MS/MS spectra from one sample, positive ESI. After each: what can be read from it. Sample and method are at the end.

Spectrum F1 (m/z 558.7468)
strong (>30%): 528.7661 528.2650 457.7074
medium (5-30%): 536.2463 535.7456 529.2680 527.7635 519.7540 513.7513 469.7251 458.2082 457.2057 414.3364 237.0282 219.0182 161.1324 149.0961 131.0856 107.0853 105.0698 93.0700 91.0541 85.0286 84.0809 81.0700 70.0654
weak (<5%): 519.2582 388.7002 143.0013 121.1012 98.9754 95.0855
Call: Fragments with one fitting formula: 161.1324 C12H17+, 149.0961 C10H13O+, 131.0856 C10H11+, 107.0853 C8H11+, 105.0698 C8H9+, 93.0700 C7H9+, 91.0541 C7H7+, 85.0286 C4H5O2+, 84.0809 C5H10N+, 81.0700 C6H9+, 70.0654 C4H8N+. Observed at 163 s.

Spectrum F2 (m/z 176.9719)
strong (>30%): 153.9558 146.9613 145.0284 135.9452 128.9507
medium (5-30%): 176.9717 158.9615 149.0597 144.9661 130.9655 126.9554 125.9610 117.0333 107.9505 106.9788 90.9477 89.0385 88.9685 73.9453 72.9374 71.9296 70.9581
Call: Reads as iron adduct ion (FeC4H6N2ONa+). Observed at 99 s.

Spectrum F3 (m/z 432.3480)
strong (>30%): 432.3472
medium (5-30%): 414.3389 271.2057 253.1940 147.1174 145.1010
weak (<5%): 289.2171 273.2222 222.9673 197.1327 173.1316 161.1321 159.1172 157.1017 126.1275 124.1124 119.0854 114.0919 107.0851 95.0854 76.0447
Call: Likely formula C27H45NO3 ([M+H]+, ion C27H46NO3+). Likely class: Steroids and steroid derivatives. Observed at 192 s.
Possible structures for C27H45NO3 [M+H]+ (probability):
CC1CCC2(NC1)OC1CC3C4C(O)CC5CC(O)CCC5(C)C4CCC3(C)C1C2C (17%)
CC1CCC2(NC1)OC1CC3C4CCC5CC(O)CCC5(C)C4(O)CCC3(C)C1C2C (12%)
15beta-Hydroxy-sola-dulcidin, CC1CCC2(NC1)OC1C(O)C3C4CCC5CC(O)CCC5(C)C4CCC3(C)C1C2C (5%)
CC1CCC2(NC1)OC1CC3C4CC(O)C5CC(O)CCC5(C)C4CCC3(C)C1C2C (in silico) (5%)
none of these (61%)
Peak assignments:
95.0854 C7H11+
107.0851 C8H11+
114.0919 C6H12NO+
119.0854 C9H11+
124.1124 C8H14N+
126.1275 C8H16N+
145.1010 C11H13+
147.1174 C11H15+
157.1017 C12H13+
159.1172 C12H15+
161.1321 C12H17+
173.1316 C13H17+
197.1327 C15H17+
271.2057 C19H27O+ (loss of C8H19NO2)
273.2222 C19H29O+ (loss of C8H17NO2)
289.2171 C19H29O2+ (loss of C8H17NO)
432.3472 C27H46NO3+ precursor

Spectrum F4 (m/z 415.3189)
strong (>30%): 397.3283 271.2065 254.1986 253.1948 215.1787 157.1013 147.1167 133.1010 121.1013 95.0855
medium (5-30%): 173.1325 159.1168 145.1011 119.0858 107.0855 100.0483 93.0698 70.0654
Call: Fragments with one fitting formula: 173.1325 C13H17+, 159.1168 C12H15+, 157.1013 C12H13+, 147.1167 C11H15+, 145.1011 C11H13+, 133.1010 C10H13+, 119.0858 C9H11+, 107.0855 C8H11+, 95.0855 C7H11+, 93.0698 C7H9+, 70.0654 C4H8N+. Observed at 157 s.

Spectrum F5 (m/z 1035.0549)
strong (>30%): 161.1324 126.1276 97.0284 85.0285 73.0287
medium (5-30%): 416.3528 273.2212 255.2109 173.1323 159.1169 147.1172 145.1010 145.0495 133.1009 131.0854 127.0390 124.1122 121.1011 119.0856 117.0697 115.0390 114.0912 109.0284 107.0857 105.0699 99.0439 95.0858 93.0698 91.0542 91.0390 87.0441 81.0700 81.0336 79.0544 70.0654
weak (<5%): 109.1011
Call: Fragments with one fitting formula: 173.1323 C13H17+, 161.1324 C12H17+, 159.1169 C12H15+, 147.1172 C11H15+, 145.1010 C11H13+, 145.0495 C6H9O4+, 133.1009 C10H13+, 131.0854 C10H11+, 127.0390 C6H7O3+, 126.1276 C8H16N+, 124.1122 C8H14N+, 119.0856 C9H11+, 117.0697 C9H9+, 115.0390 C5H7O3+, 114.0912 C6H12NO+, 109.0284 C6H5O2+, 107.0857 C8H11+, 105.0699 C8H9+, 99.0439 C5H7O2+, 97.0284 C5H5O2+, 95.0858 C7H11+, 93.0698 C7H9+, 91.0542 C7H7+, 91.0390 C3H7O3+, 87.0441 C4H7O2+, 85.0285 C4H5O2+, 81.0700 C6H9+, 81.0336 C5H5O+, 79.0544 C6H7+, 73.0287 C3H5O2+, 70.0654 C4H8N+. Observed at 172 s.

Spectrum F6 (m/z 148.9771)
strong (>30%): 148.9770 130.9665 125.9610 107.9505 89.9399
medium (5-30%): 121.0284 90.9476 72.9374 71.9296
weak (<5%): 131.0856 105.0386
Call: Likely inorganic or metal-containing ion. Observed at 55 s.

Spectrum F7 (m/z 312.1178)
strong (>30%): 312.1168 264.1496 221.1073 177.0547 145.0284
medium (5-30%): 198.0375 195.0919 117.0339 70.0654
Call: Tentative composition C17H18N3OS+. Likely class: Benzothiazepines. A better scan would help confirm this. Observed at 106 s.
Peak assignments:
70.0654 C4H8N+
117.0339 C8H5O+ (loss of C9H13N3S)
195.0919 C13H11N2+ (loss of C4H7NOS)
198.0375 C12H8NS+ (loss of C5H10N2O)
221.1073 C15H13N2+ (loss of C2H5NOS)
264.1496 C17H18N3+ (loss of OS)
312.1168 C17H18N3OS+ precursor

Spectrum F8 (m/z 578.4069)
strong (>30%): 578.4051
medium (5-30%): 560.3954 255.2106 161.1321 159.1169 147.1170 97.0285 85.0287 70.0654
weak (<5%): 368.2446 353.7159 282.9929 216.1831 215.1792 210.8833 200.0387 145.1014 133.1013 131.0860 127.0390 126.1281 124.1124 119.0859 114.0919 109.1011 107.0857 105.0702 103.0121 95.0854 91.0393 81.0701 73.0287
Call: Likely formula C33H55NO7 ([M+H]+, ion C33H56NO7+). Observed at 153 s.
Possible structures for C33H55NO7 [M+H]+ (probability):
CC1CCC2(NC1)OC1CC3C4CCC5CC(OC6OC(CO)C(O)C(O)C6O)CCC5(C)C4CCC3(C)C1C2C (40%)
Capsicastrine, CC1CCC(C(C)C2C(O)CC3C4CC=C5CC(OC6OC(CO)C(O)C(O)C6O)CCC5(C)C4CCC32C)NC1 (15%)
none of these (45%)
Peak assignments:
70.0654 C4H8N+
73.0287 C3H5O2+
81.0701 C6H9+
85.0287 C4H5O2+
91.0393 C3H7O3+
95.0854 C7H11+
97.0285 C5H5O2+
105.0702 C8H9+
107.0857 C8H11+
109.1011 C8H13+
114.0919 C6H12NO+
119.0859 C9H11+
124.1124 C8H14N+
126.1281 C8H16N+
127.0390 C6H7O3+
131.0860 C10H11+
133.1013 C10H13+
145.1014 C11H13+
147.1170 C11H15+
159.1169 C12H15+
161.1321 C12H17+
215.1792 C16H23+
255.2106 C19H27+
560.3954 C33H54NO6+ (loss of H2O)
578.4051 C33H56NO7+ precursor

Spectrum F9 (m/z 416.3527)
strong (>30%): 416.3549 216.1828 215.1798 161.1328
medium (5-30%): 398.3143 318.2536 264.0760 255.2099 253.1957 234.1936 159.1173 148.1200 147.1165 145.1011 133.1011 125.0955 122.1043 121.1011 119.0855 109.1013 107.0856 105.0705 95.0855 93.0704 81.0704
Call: Composition C27H46NO2+; not identified further. Observed at 153 s.
Peak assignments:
81.0704 C6H9+
93.0704 C7H9+
95.0855 C7H11+
105.0705 C8H9+
107.0856 C8H11+
109.1013 C8H13+
119.0855 C9H11+
125.0955 C8H13O+
133.1011 C10H13+
145.1011 C11H13+
147.1165 C11H15+
159.1173 C12H15+
161.1328 C12H17+
215.1798 C16H23+
255.2099 C19H27+ (loss of C8H19NO2)
416.3549 C27H46NO2+ precursor

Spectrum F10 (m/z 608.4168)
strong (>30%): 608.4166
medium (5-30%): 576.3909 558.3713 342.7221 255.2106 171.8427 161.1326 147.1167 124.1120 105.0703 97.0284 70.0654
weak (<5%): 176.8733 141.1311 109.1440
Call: Tentative composition C34H58NO8+. Observed at 200 s.
Peak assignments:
70.0654 C4H8N+
97.0284 C5H5O2+
105.0703 C8H9+
124.1120 C8H14N+
147.1167 C11H15+
161.1326 C12H17+
255.2106 C19H27+
576.3909 C33H54NO7+ (loss of CH4O)
608.4166 C34H58NO8+ precursor

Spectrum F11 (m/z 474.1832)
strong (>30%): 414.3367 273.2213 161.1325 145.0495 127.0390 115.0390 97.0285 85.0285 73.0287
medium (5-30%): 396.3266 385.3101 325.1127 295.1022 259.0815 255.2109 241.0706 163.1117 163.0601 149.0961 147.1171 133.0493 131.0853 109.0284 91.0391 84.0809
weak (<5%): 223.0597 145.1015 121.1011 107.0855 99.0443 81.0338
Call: Fragments with one fitting formula: 163.1117 C11H15O+, 163.0601 C6H11O5+, 161.1325 C12H17+, 149.0961 C10H13O+, 147.1171 C11H15+, 145.0495 C6H9O4+, 131.0853 C10H11+, 127.0390 C6H7O3+, 115.0390 C5H7O3+, 109.0284 C6H5O2+, 97.0285 C5H5O2+, 91.0391 C3H7O3+, 85.0285 C4H5O2+, 84.0809 C5H10N+, 73.0287 C3H5O2+. Observed at 171 s.

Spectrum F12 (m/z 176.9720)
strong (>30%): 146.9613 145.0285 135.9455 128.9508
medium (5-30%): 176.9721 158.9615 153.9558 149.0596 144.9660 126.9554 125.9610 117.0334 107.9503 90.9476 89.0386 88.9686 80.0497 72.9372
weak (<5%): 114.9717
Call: Likely inorganic or metal-containing ion. Observed at 68 s.

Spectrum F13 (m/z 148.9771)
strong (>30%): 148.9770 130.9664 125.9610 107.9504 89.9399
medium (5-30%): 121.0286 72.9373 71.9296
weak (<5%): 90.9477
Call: Likely inorganic or metal-containing ion. Observed at 85 s.

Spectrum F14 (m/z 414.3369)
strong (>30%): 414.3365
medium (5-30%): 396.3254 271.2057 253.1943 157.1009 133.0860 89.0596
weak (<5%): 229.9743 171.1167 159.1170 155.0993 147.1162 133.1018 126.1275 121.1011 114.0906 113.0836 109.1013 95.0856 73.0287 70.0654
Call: Tentatively Solasodine, CC1CCC2(NC1)OC1CC3C4CC=C5CC(O)CCC5(C)C4CCC3(C)C1C2C (C27H43NO2, [M+H]+). Likely class: Steroids and steroid derivatives. Observed at 134 s.
Possible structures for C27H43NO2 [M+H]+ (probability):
Solasodine, CC1CCC2(NC1)OC1CC3C4CC=C5CC(O)CCC5(C)C4CCC3(C)C1C2C (67%)
CC1=C(CCC(C)CN)OC2CC3C4CC=C5CC(O)CCC5(C)C4CCC3(C)C12 (7%)
CC1CCC2(NC1)OC1CC3C4CC=C5CC(O)CCC5(C)C4CCC3C1(C)C2C (3%)
none of these (23%)
Peak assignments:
70.0654 C4H8N+
73.0287 C3H5O2+
95.0856 C7H11+
109.1013 C8H13+
114.0906 C6H12NO+
126.1275 C8H16N+
133.1018 C10H13+
147.1162 C11H15+
157.1009 C12H13+
159.1170 C12H15+
171.1167 C13H15+
253.1943 C19H25+ (loss of C8H19NO2)
271.2057 C19H27O+ (loss of C8H17NO)
396.3254 C27H42NO+ (loss of H2O)
414.3365 C27H44NO2+ precursor

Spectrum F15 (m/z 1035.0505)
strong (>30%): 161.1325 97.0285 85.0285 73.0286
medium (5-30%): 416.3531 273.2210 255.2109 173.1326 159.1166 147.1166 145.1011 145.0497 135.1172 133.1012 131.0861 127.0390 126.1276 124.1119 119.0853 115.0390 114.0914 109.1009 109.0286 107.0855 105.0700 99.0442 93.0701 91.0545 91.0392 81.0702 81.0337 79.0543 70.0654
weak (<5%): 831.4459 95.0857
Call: Fragments with one fitting formula: 173.1326 C13H17+, 161.1325 C12H17+, 159.1166 C12H15+, 147.1166 C11H15+, 145.1011 C11H13+, 145.0497 C6H9O4+, 135.1172 C10H15+, 133.1012 C10H13+, 131.0861 C10H11+, 127.0390 C6H7O3+, 126.1276 C8H16N+, 124.1119 C8H14N+, 119.0853 C9H11+, 115.0390 C5H7O3+, 114.0914 C6H12NO+, 109.1009 C8H13+, 109.0286 C6H5O2+, 107.0855 C8H11+, 105.0700 C8H9+, 99.0442 C5H7O2+, 97.0285 C5H5O2+, 93.0701 C7H9+, 91.0545 C7H7+, 91.0392 C3H7O3+, 85.0285 C4H5O2+, 81.0702 C6H9+, 81.0337 C5H5O+, 79.0543 C6H7+, 73.0286 C3H5O2+, 70.0654 C4H8N+. Observed at 173 s.

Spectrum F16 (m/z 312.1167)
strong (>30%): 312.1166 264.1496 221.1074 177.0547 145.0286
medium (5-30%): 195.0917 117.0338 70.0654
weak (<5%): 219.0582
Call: [M+H]+ of C17H17N3OS, probably 6-piperazin-1-ylbenzo[b][1,4]benzothiazepine 11-oxide, O=S1c2ccccc2N=C(N2CCNCC2)c2ccccc21. Likely class: Benzothiazepines. A better scan would help confirm this. Observed at 108 s.
Possible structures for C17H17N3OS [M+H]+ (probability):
6-piperazin-1-ylbenzo[b][1,4]benzothiazepine 11-oxide, O=S1c2ccccc2N=C(N2CCNCC2)c2ccccc21 (71%)
none of these (29%)
Peak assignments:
70.0654 C4H8N+
117.0338 C8H5O+ (loss of C9H13N3S)
195.0917 C13H11N2+ (loss of C4H7NOS)
219.0582 C11H11N2OS+ (loss of C6H7N)
221.1074 C15H13N2+ (loss of C2H5NOS)
264.1496 C17H18N3+ (loss of OS)
312.1166 C17H18N3OS+ precursor

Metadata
The study covers: Homo sapiens, Solanum lycopersicum
Mass spectrometer: Q Exactive
Sample: group: mixture percent fecal 1_fecal 2_tomato_serum: 0_0_75_25; material: mixture of extracts; method: C18-polar chromatography, positive mode, Q Exactive; extract: 70/30 methanol/water, SPE
Title: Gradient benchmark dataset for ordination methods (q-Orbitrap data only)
